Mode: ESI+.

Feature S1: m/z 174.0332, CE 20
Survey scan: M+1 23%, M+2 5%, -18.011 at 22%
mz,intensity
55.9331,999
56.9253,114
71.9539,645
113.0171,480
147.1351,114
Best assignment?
Reads as inorganic or metal-containing ion. It comes off at 1304 s.

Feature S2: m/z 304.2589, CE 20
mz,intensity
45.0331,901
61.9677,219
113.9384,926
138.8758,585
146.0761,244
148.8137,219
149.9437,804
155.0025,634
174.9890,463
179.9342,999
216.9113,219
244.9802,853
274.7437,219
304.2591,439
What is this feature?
Tentative composition C18H35NNaO+. Another ion of the same compound would help confirm this. Much of the strong signal is not assigned to this ion. The spectrum may be mixed. It comes off at 1295 s.

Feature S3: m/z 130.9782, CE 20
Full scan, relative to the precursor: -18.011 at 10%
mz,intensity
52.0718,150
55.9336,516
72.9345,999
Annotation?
Reads as inorganic or metal-containing ion. This scan alone may not settle the call. It comes off at 1295 s.

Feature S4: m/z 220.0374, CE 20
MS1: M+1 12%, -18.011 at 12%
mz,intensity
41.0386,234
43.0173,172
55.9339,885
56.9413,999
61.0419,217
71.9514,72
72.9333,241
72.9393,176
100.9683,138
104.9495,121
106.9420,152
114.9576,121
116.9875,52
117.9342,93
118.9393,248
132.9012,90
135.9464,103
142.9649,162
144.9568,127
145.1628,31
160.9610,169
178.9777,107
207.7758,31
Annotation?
Reads as inorganic or metal-containing ion. It comes off at 1302 s.

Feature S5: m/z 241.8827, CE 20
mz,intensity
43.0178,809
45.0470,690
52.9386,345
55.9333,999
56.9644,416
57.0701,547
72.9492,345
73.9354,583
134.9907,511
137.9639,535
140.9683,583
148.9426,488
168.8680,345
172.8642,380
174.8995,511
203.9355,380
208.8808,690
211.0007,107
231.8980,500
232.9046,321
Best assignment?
Reads as inorganic or metal-containing ion. It comes off at 1279 s.

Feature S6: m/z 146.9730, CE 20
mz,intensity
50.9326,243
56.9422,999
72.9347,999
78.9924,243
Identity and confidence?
Reads as inorganic or metal-containing ion. It comes off at 1276 s.

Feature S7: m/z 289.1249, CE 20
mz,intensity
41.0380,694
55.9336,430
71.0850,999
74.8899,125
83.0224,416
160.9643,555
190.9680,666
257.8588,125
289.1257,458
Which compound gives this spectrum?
Fragments with one fitting formula: 71.0850 C5H11+, 41.0380 C3H5+. The spectrum may be mixed. It comes off at 1295 s.

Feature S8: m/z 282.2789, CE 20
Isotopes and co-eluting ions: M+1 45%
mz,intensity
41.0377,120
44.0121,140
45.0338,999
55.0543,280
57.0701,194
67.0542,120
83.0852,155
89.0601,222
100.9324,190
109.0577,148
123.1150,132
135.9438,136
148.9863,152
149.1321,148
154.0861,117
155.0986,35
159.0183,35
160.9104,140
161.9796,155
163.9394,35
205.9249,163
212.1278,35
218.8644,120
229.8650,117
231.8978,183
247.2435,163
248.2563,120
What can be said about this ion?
Tentative composition C18H36NO+. This scan alone may not settle the call. It comes off at 1282 s.

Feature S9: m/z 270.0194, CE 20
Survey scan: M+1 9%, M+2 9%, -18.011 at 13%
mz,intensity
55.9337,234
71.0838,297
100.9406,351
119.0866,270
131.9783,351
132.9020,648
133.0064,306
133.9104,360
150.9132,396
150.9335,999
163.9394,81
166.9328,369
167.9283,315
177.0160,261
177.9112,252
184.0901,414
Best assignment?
Reads as inorganic or metal-containing ion. It comes off at 1302 s.

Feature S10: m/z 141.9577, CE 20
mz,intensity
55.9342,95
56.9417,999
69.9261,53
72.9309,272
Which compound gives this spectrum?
Reads as inorganic or metal-containing ion. It comes off at 1278 s.

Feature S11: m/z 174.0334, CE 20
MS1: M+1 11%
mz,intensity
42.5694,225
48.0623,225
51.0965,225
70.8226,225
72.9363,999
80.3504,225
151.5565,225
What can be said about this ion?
Reads as inorganic or metal-containing ion. This scan alone may not settle the call. It comes off at 1306 s.

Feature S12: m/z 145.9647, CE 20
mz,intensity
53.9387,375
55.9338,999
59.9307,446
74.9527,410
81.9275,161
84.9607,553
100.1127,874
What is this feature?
Reads as inorganic or metal-containing ion. It comes off at 1301 s.

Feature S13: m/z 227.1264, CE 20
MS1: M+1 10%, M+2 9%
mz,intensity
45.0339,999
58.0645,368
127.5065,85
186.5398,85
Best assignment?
Tentative composition C12H19O4+. This scan alone may not settle the call. It comes off at 1280 s.
Fragment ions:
  45.0339 = C2H5O+ (C10H14O3 lost)

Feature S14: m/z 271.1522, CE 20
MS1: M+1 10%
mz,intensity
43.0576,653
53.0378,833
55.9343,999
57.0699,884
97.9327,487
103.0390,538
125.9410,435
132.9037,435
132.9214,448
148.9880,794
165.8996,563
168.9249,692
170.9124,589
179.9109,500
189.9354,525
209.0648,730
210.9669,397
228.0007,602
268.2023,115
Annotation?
Fragments with one fitting formula: 103.0390 C4H7O3+, 57.0699 C4H9+, 53.0378 C4H5+. It comes off at 1307 s.

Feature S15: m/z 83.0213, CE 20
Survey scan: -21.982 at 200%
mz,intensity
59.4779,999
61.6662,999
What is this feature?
Tentative composition CH4N2NaO+. Another ion of the same compound would help confirm this. Much of the strong signal is not assigned to this ion. It comes off at 1292 s.

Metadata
Species: Homo sapiens
Mass spectrometer: Bruker TIMS tof MS
Sample: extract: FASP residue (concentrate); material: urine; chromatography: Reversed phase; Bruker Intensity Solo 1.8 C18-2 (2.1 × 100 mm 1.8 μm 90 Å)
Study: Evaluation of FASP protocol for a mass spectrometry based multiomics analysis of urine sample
